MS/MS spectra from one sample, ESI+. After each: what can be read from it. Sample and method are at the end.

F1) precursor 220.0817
strong (>30%): 84.0446 [C4H6NO+ loss of C4H8O5] 95.0604 130.0500 [C5H8NO3+ loss of C3H6O3] 176.1183
medium (5-30%): 74.0606 [C3H8NO+ loss of C5H6O5] 82.0657 [C5H8N+ loss of C3H6O6] 86.0965 [C5H12N+ loss of C3H2O6] 87.1001 88.0396 [C3H6NO2+ loss of C5H8O4] 94.0650 [C6H8N+ loss of C2H6O6] 102.0555 [C4H8NO2+ loss of C4H6O4] 132.0811 174.0770 [C7H12NO4+ loss of CH2O2] 184.0605 [C8H10NO4+ loss of 2 H2O]
Annotation?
C8H14NO6+; most likely C8H13NO6 as [M+H]+. No structure assigned. It comes off at 0.4 min.

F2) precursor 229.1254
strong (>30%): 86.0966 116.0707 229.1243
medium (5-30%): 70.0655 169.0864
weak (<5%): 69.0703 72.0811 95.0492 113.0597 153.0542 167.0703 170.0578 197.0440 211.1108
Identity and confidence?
By mass alone: 116.0707 C5H10NO2+, 95.0492 C6H7O+. It comes off at 0.4 min.

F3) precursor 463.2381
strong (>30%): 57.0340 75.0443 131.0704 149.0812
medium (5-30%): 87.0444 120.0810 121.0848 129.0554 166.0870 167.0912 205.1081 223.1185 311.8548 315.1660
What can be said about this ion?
By mass alone: 149.0812 C6H13O4+, 131.0704 C6H11O3+, 120.0810 C8H10N+, 87.0444 C4H7O2+, 75.0443 C3H7O2+, 57.0340 C3H5O+. It comes off at 0.5 min.

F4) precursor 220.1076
strong (>30%): 95.0605 [C5H7N2+ loss of C6H7NO2] 176.1184 [C10H14N3+ loss of CO2]
medium (5-30%): 82.0654 [C5H8N+ loss of C6H6N2O2] 90.0551 [C3H8NO2+ loss of C8H6N2] 94.0652 [C6H8N+ loss of C5H6N2O2] 132.0808 [C9H10N+ loss of C2H4N2O2] 159.0921 [C10H11N2+ loss of CH3NO2]
weak (<5%): 60.0448 83.0606 [C4H7N2+ loss of C7H7NO2] 133.1055 149.1078 174.1319 184.0973 185.0813
Annotation?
C11H14N3O2+; most likely C11H13N3O2 as [M+H]+. No structure assigned. It comes off at 0.5 min.

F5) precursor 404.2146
strong (>30%): 72.0812 [C4H10N+]
medium (5-30%): 115.0867 [C5H11N2O+] 159.0773 [C6H11N2O3+] 176.1033 [C6H14N3O3+] 183.1128 [C9H15N2O2+] 211.1081 [C10H15N2O3+ loss of C6H15N3O4] 228.1194 [C6H18N3O6+ loss of C10H12N2O] 258.1441 275.1712 [C11H23N4O4+ loss of C5H7NO3]
weak (<5%): 113.0706 130.0503 155.1979 187.0553
What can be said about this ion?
Tentatively CC(C)C(NC(=O)C(N)CCC(=O)O)C(=O)NC(CCCNC(N)=O)C(=O)O or a related isomer (C16H29N5O7, [M+H]+). It comes off at 0.6 min.
Chance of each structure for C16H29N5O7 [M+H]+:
  CC(C)C(NC(=O)C(N)CCC(=O)O)C(=O)NC(CCCNC(N)=O)C(=O)O 0.53
  something else 0.47

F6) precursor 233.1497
strong (>30%): 74.0604 [C3H8NO+ loss of C7H13NO3]
medium (5-30%): 56.0501 [C3H6N+ loss of C7H15NO4] 86.0966 [C5H12N+ loss of C5H9NO4] 132.1022 [C6H14NO2+ loss of C4H7NO2] 187.1443 [C9H19N2O2+ loss of CH2O2] 215.1393 [C10H19N2O3+ loss of H2O] 233.1501 [C10H21N2O4+ (precursor)]
weak (<5%): 58.0657 72.0812 84.0448 95.0492 101.0713 113.0595 169.1342
Annotation?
C10H21N2O4+; most likely C10H20N2O4 as [M+H]+. No structure assigned. Likely class: Carboxylic acids and derivatives. It comes off at 0.6 min.
Chance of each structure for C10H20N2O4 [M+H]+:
  Threonylleucine, CC(C)CC(NC(=O)C(N)C(C)O)C(=O)O 0.30
  Thr-Ile, CCC(C)C(NC(=O)C(N)C(C)O)C(=O)O 0.10
  something else 0.60

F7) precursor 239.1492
strong (>30%): 89.0599 [C4H9O2+ loss of C6H14O4] 133.0859 [C6H13O3+ loss of C4H10O3]
medium (5-30%): 77.9680 179.0688 179.1075 239.1490 [C10H23O6+ (precursor)]
weak (<5%): 105.0336 [C7H5O+ loss of C3H18O5] 111.0801 [C7H11O+ loss of C3H12O5] 123.0810 [C8H11O+ loss of C2H12O5] 135.0802 164.0674 195.1234 [C8H19O5+ loss of C2H4O] 222.8860 226.9454
What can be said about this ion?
C10H23O6+; most likely C10H22O6 as [M+H]+. No structure assigned. It comes off at 0.6 min.
Chance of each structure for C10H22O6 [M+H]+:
  pentaethylene glycol, OCCOCCOCCOCCOCCO 0.44
  something else 0.56

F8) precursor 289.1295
strong (>30%): 230.0817 [C13H12NO3+ loss of CH5N3] 289.1300 [C14H17N4O3+ (precursor)]
medium (5-30%): 60.0561 116.0705 [C5H10NO2+ loss of C9H7N3O] 212.0703 [C13H10NO2+ loss of CH7N3O] 243.0809
weak (<5%): 62.0490 117.8863 117.9744 127.0391 [C6H7O3+ loss of C8H10N4] 158.0663
What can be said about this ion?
Ion formula probably C14H17N4O3+. It comes off at 0.7 min.

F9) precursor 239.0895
strong (>30%): 89.0599 [C4H9O2+ loss of C6H7NaO3] 133.0862 [C6H13O3+ loss of C4H3NaO2] 239.0889 [C10H16NaO5+ (precursor)]
medium (5-30%): 91.8920 95.0492 [C6H7O+ loss of C4H9NaO4] 95.0853 [C7H11+ loss of C3H5NaO5] 111.0807 [C7H11O+ loss of C3H5NaO4] 123.0806 [C8H11O+ loss of C2H5NaO4] 161.0961 162.9238 221.0791 [C10H14NaO4+ loss of H2O]
What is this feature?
Ion formula probably C10H16NaO5+. A better scan would help confirm this. It comes off at 0.7 min.

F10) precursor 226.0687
strong (>30%): 226.0689 [C8H13NNaO5+ (precursor)]
medium (5-30%): 154.0479 [C5H9NNaO3+ loss of C3H4O2]
weak (<5%): 59.0152 91.8923 113.0448 180.9323 221.9922
Annotation?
Ion formula probably C8H13NNaO5+. A better scan would help confirm this. It comes off at 0.7 min.

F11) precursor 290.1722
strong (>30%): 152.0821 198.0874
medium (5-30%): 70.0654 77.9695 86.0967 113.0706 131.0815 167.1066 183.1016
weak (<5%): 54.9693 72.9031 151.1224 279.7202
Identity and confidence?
By mass alone: 131.0815 C5H11N2O2+, 86.0967 C5H12N+, 70.0654 C4H8N+. It comes off at 0.7 min.

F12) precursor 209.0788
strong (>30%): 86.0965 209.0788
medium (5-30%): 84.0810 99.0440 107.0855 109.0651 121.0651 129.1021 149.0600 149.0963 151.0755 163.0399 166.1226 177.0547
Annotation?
By mass alone: 129.1021 C6H13N2O+, 109.0651 C7H9O+, 107.0855 C8H11+, 99.0440 C5H7O2+. It comes off at 0.7 min.

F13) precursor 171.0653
strong (>30%): 79.0545 [C6H7+ loss of C2H4O4] 97.0650 [C6H9O+ loss of C2H2O3] 100.1122 107.0493 [C7H7O+ loss of CH2O2 + H2O] 109.0648 [C7H9O+ loss of CH2O3] 111.0442 [C6H7O2+ loss of C2H4O2] 111.0807 125.0598 [C7H9O2+ loss of CH2O2] 153.0547 [C8H9O3+ loss of H2O] 171.0656 [C8H11O4+ (precursor)]
medium (5-30%): 55.0547 [C4H7+ loss of C4H4O4] 93.0700 [C7H9+ loss of CH2O4] 139.0394 [C7H7O3+ loss of CH4O] 153.0918
What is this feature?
C8H11O4+; most likely C8H10O4 as [M+H]+. No structure assigned. It comes off at 0.8 min.
Chance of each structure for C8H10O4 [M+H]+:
  3,4-dihydroxyphenylglycol, OCC(O)c1ccc(O)c(O)c1 0.07
  1,6-dihydroxy-2-methylcyclohexa-2,4-dienecarboxylic acid, CC1=CC=CC(O)C1(O)C(=O)O 0.03
  something else 0.90

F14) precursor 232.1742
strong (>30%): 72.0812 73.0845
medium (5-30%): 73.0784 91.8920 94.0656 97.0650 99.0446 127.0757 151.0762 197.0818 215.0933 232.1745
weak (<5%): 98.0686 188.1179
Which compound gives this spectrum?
C11H23N2O3+; most likely C11H22N2O3 as [M+H]+. No structure assigned. Likely class: Carboxylic acids and derivatives. The selected precursor is its M+1 isotope peak. It comes off at 0.9 min.

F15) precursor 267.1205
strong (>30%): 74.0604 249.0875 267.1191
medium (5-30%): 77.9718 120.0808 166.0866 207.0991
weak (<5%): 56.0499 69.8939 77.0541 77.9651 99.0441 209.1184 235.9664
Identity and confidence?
Losses from the precursor: C2H4O2 to 207.0991. By mass alone: 120.0808 C8H10N+, 99.0441 C5H7O2+, 74.0604 C3H8NO+, 56.0499 C3H6N+. It comes off at 0.9 min.

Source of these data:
Organism or sample type: Homo sapiens
Mass spectrometer: Q Exactive
Sample metadata: material: skin swab
Study: Pharm vs Control Skin study
MassIVE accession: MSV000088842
